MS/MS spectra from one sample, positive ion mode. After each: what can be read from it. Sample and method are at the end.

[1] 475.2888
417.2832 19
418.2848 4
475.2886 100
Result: Likely formula C22H44O9 ([M+Na]+, ion C22H44NaO9+). Estimated probability 0.82. Eluted at 5.9 min.
Structure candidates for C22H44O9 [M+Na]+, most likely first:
- CCCCCCCCOCCOCCOCCOCCOCCOCCOCC(=O)O: 46%
- not listed: 54%

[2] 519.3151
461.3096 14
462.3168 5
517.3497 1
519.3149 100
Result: Likely formula C24H48O10 ([M+Na]+, ion C24H48NaO10+). Likely class: Carboxylic acids and derivatives. Estimated probability 0.89. Eluted at 5.9 min.
Structure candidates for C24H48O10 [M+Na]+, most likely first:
- CCCCCCCCOCCOCCOCCOCCOCCOCCOCCOCC(=O)O: 49%
- not listed: 51%

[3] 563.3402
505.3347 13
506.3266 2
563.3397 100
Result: Tentatively CCCCCCCCOCCOCCOCCOCCOCCOCCOCCOCCOCC(=O)O (C26H52O11, [M+Na]+). Likely class: Carboxylic acids and derivatives. Estimated probability 0.65. Eluted at 5.9 min.
Structure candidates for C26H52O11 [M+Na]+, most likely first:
- CCCCCCCCOCCOCCOCCOCCOCCOCCOCCOCCOCC(=O)O: 65%
- not listed: 35%

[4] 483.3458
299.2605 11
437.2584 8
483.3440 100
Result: The ion is C29H48NaO4+. Another ion of the same compound would help confirm this. Eluted at 6.0 min.

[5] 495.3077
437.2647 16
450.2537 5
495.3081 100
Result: Best ion formula, uncertain: C29H44NaO5+. A better scan would help confirm this. Estimated probability 0.82. Eluted at 6.0 min.
Structure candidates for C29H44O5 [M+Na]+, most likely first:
- C=C1C(=O)C23C4CC5C(C)(C)CCC(OC(=O)CCCCC)C5(C)C2CCC1C3OC(C)(C)O4: 24%
- not listed: 76%

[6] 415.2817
91.0557 2
109.0990 3
135.1155 3 C10H15+
163.1446 3
201.1635 4 C15H21+
215.1789 3 C16H23+
221.1515 4
247.1694 5 C16H23O2+
261.1882 3
357.2787 12 C24H37O2+ (loss of H3NaO2)
358.2794 3
359.2836 3
413.2639 8
415.2824 100 precursor
Result: Likely Deoxycholic acid, CC(CCC(=O)O)C1CCC2C3CCC4CC(O)CCC4(C)C3CC(O)C12C or a close isomer (C24H40O4, [M+Na]+). Likely class: Steroids and steroid derivatives. Estimated probability 0.82. Eluted at 6.0 min.
Structure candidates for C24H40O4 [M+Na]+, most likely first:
- Deoxycholic acid, CC(CCC(=O)O)C1CCC2C3CCC4CC(O)CCC4(C)C3CC(O)C12C: 44%
- Isodeoxycholic acid, CC(CCC(=O)O)C1CCC2C3C(O)CC4CCCCC4(C)C3CC(O)C12C: 11%
- CC(CCC(=O)O)C1CCC2C3CCC4CC(O)CCC4(C)C3C(O)CC12C: 10%
- 1beta,3alpha-Dihydroxy-5beta-cholan-24-oic Acid, CC(CCC(=O)O)C1CCC2C3CCC4CC(O)CC(O)C4(C)C3CCC12C: 8%
- CC(CCC(=O)O)C1CC(O)C2C3CCC4CC(O)CCC4(C)C3CCC12C: 4%
- not listed: 23%

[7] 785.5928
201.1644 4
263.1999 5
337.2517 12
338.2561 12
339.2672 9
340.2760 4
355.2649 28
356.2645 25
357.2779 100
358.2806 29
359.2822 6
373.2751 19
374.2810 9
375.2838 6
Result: Best ion formula, uncertain: C48H81O8+. Another ion of the same compound would help confirm this. Eluted at 6.1 min.

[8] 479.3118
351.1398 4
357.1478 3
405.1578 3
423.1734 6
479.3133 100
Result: The ion is C29H44NaO4+. Another ion of the same compound would help confirm this. Eluted at 6.3 min.

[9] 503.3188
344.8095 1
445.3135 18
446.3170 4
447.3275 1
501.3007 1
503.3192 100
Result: Best ion formula, uncertain: C24H48NaO9+. Estimated probability 0.59. Eluted at 6.7 min.
Structure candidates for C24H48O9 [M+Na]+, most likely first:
- CCCCCCCCCCOCCOCCOCCOCCOCCOCCOCC(=O)O: 43%
- not listed: 57%

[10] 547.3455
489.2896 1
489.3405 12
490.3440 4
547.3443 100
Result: Likely formula C26H52O10 ([M+Na]+, ion C26H52NaO10+). A better scan would help confirm this. Estimated probability 0.84. Eluted at 6.7 min.
Structure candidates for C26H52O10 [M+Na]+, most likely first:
- CCCCCCCCCCOCCOCCOCCOCCOCCOCCOCCOCC(=O)O: 37%
- not listed: 63%

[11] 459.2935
107.0847 5 C8H11+
189.1624 6 C14H21+
401.2858 21
459.2942 100 precursor
Result: Best ion formula, uncertain: C22H44NaO8+. Estimated probability 0.72. Eluted at 6.7 min.

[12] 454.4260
71.0863 6 C5H11+
85.1003 7 C6H13+
121.1004 9 C9H13+
138.1260 65 C9H16N+
166.1217 100 C10H16NO+
167.1245 9
184.1323 43 C10H18NO2+
184.8898 7
268.2997 26 C18H38N+
270.3148 80 C18H40N+
271.3187 21
352.3607 8
408.4186 22 C27H54NO+ (loss of CH2O2)
436.4180 18
Result: [M+H]+ of C28H55NO3; a weak lead is 10-(octadecylamino)-10-oxodecanoic acid, CCCCCCCCCCCCCCCCCCNC(=O)CCCCCCCCC(=O)O or something close to it. Likely class: Fatty Acyls. Estimated probability 0.68. Eluted at 9.2 min.
Structure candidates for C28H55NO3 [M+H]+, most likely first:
- 10-(octadecylamino)-10-oxodecanoic acid, CCCCCCCCCCCCCCCCCCNC(=O)CCCCCCCCC(=O)O: 68%
- not listed: 32%

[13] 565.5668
281.2943 18 C18H37N2+
282.2796 100 C18H36NO+
283.2831 19
299.3063 24 C18H39N2O+
300.3081 3
309.3259 14 C20H41N2+
310.3106 93 C20H40NO+
311.3139 22
312.3167 3
327.3362 20 C20H43N2O+
328.3394 4
565.5667 7 precursor
Result: Likely N-[2-(hexadecanoylamino)ethyl]octadecanamide, CCCCCCCCCCCCCCCCCC(=O)NCCNC(=O)CCCCCCCCCCCCCCC or a close isomer (C36H72N2O2, [M+H]+). Likely class: Fatty Acyls. Estimated probability 0.73. Eluted at 9.7 min.
Structure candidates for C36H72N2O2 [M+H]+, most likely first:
- N-[2-(hexadecanoylamino)ethyl]octadecanamide, CCCCCCCCCCCCCCCCCC(=O)NCCNC(=O)CCCCCCCCCCCCCCC: 73%
- not listed: 27%

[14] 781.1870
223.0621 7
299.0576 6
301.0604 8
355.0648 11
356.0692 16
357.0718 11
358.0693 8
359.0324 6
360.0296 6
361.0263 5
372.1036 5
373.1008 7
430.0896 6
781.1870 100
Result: Reads as siloxane background ion. A better scan would help confirm this. Estimated probability 0.93. Eluted at 10.1 min.

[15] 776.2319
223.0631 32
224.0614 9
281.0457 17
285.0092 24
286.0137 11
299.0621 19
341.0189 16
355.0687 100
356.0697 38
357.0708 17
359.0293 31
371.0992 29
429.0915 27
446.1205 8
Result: Reads as siloxane background ion. Estimated probability 0.95. Eluted at 10.1 min.

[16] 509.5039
226.2157 12 C14H28NO+
253.2653 12
254.2478 88 C16H32NO+
255.2502 16
271.2752 12
272.2749 3
281.2950 14 C18H37N2+
282.2789 100 C18H36NO+
283.2866 18
299.3043 12 C18H39N2O+
309.3227 3
310.3107 12 C20H40NO+
327.3381 4
509.5070 3 precursor
Result: [M+H]+ of C32H64N2O2; a weak lead is N-[2-(tetradecanoylamino)ethyl]hexadecanamide, CCCCCCCCCCCCCCCC(=O)NCCNC(=O)CCCCCCCCCCCCC or something close to it. Likely class: Fatty Acyls. Estimated probability 0.50. Eluted at 10.6 min.
Structure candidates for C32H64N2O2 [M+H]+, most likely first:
- N-[2-(tetradecanoylamino)ethyl]hexadecanamide, CCCCCCCCCCCCCCCC(=O)NCCNC(=O)CCCCCCCCCCCCC: 50%
- not listed: 50%

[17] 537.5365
281.2953 18 C18H37N2+
282.2797 100 C18H36NO+
283.2830 18
284.2855 2
299.3058 19 C18H39N2O+
300.3086 5
537.5384 3 precursor
Result: [M+H]+ of C34H68N2O2; a weak lead is N-[2-(hexadecanoylamino)ethyl]hexadecanamide, CCCCCCCCCCCCCCCC(=O)NCCNC(=O)CCCCCCCCCCCCCCC or something close to it. Likely class: Fatty Acyls. Estimated probability 0.68. Eluted at 11.4 min.
Structure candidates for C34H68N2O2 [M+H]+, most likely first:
- N-[2-(hexadecanoylamino)ethyl]hexadecanamide, CCCCCCCCCCCCCCCC(=O)NCCNC(=O)CCCCCCCCCCCCCCC: 68%
- not listed: 32%

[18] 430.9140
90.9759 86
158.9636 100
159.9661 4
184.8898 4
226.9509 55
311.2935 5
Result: Likely salt cluster ion: C6H6O12Na7+. Estimated probability 0.84. Eluted at 12.1 min.

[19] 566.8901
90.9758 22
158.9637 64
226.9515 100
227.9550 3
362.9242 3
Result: Reads as inorganic or metal-containing ion. Estimated probability 0.80. Eluted at 12.2 min.

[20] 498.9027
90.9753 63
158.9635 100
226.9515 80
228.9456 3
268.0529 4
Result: Likely salt cluster ion: C7H3O10F6Na6+. Estimated probability 0.96. Eluted at 12.2 min.

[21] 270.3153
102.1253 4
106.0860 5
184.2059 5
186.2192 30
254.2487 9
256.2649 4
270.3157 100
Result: The ion is C18H40N+. A better scan would help confirm this. Eluted at 12.2 min.

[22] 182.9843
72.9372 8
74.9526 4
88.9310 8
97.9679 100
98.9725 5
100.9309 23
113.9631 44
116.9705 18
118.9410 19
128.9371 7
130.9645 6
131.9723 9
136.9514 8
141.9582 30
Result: Reads as inorganic or metal-containing ion. Estimated probability 0.80. Eluted at 12.4 min.

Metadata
Organism or sample type: Mus musculus
Mass spectrometer: maXis
Sample: treatment: DREADD stimulation; material: fecal pellet; latitude and longitude as deposited: 34.15 N, 118.14 W; method: C18 UHPLC maXis positive; genotype: ChAT-Cre; extract: 50% methanol; time: post-injection day 9
Title: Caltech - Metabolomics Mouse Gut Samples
